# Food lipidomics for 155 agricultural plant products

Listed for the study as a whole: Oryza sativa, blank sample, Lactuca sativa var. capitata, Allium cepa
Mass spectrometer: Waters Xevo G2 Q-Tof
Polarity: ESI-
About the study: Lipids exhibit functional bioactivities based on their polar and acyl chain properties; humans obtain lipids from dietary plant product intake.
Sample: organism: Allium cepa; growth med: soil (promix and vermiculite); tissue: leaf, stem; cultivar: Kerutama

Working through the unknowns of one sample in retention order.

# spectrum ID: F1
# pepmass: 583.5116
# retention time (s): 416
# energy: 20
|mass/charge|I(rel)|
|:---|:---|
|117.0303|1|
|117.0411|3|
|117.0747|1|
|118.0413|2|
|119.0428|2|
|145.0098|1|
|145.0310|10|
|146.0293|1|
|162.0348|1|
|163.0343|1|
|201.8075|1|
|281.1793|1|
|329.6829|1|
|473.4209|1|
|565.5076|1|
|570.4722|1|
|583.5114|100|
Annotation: Ion formula C39H67O3-; adduct and structure open. This scan alone may not settle the call.

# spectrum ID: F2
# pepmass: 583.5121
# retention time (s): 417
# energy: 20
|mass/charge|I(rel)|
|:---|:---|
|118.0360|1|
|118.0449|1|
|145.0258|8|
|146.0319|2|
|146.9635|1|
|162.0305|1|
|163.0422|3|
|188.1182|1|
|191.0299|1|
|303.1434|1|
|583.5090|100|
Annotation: Ion formula C39H67O3-; adduct and structure open. This scan alone may not settle the call.

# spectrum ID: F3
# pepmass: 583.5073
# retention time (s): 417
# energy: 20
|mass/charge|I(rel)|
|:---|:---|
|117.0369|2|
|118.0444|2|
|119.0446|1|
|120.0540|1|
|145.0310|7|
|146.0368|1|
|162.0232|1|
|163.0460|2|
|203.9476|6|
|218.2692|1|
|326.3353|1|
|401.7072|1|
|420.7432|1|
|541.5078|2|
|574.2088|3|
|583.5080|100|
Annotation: Ion formula C39H67O3-; adduct and structure open. This scan alone may not settle the call.

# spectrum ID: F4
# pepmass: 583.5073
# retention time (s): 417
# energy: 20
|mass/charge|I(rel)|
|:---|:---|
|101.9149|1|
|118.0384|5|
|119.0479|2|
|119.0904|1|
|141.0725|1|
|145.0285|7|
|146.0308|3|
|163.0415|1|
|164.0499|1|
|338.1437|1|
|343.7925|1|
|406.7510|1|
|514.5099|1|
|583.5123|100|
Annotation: Ion formula C39H67O3-; adduct and structure open. This scan alone may not settle the call.

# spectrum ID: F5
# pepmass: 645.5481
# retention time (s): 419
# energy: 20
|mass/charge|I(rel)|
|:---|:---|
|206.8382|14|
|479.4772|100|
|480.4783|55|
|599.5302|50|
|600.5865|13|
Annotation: Tentative composition C41H73O5-. This ion alone may not settle the call. Much of the strong signal is not assigned to this ion.

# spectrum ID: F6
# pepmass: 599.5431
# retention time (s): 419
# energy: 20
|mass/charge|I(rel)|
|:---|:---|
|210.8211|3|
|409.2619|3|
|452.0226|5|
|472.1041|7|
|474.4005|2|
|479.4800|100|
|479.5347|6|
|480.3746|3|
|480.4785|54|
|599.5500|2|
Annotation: Tentative composition C40H71O3-. This scan alone may not settle the call.
Peak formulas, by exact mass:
  479.4800 = C32H63O2- loss of C8H8O
Chance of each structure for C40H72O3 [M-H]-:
  2-(4-hydroxyphenyl)ethyl dotriacontanoate, CCCCCCCCCCCCCCCCCCCCCCCCCCCCCCCC(=O)OCCc1ccc(O)cc1, p=12%
  none of these, p=88%

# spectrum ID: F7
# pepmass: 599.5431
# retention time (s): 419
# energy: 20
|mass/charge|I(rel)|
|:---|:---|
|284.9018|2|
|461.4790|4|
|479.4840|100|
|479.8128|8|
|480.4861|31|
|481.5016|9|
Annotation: Tentative composition C40H71O3-. This scan alone may not settle the call.
Peak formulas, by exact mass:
  479.4840 = C32H63O2- loss of C8H8O
  481.5016 = C32H65O2- loss of C8H6O
Chance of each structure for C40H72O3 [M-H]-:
  2-(4-hydroxyphenyl)ethyl dotriacontanoate, CCCCCCCCCCCCCCCCCCCCCCCCCCCCCCCC(=O)OCCc1ccc(O)cc1, p=12%
  none of these, p=88%

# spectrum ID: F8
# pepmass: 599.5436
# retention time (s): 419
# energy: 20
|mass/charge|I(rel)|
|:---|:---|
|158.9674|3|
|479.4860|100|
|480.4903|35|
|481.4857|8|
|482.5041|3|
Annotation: Tentative composition C40H71O3-. Likely class: Phenols.
Peak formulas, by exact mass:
  479.4860 = C32H63O2- loss of C8H8O
Chance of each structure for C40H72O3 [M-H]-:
  2-(4-hydroxyphenyl)ethyl dotriacontanoate, CCCCCCCCCCCCCCCCCCCCCCCCCCCCCCCC(=O)OCCc1ccc(O)cc1, p=18%
  none of these, p=82%

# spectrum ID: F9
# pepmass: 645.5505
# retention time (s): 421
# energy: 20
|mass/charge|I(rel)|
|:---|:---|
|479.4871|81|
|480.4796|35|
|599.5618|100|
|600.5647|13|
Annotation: Tentative composition C41H73O5-. This ion alone may not settle the call.

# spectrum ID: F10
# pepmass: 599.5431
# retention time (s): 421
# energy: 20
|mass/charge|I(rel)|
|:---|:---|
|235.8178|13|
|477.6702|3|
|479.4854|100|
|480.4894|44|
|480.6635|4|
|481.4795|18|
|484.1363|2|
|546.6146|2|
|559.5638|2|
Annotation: Tentative composition C40H71O3-.
Peak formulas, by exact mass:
  479.4854 = C32H63O2- loss of C8H8O
  481.4795 = C35H61- loss of C5H10O3
Chance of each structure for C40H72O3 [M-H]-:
  2-(4-hydroxyphenyl)ethyl dotriacontanoate, CCCCCCCCCCCCCCCCCCCCCCCCCCCCCCCC(=O)OCCc1ccc(O)cc1, p=18%
  none of these, p=82%

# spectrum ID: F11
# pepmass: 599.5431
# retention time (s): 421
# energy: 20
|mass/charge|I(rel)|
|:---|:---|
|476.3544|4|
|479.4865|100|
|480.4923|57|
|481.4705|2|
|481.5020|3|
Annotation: Tentative composition C40H71O3-. This scan alone may not settle the call.
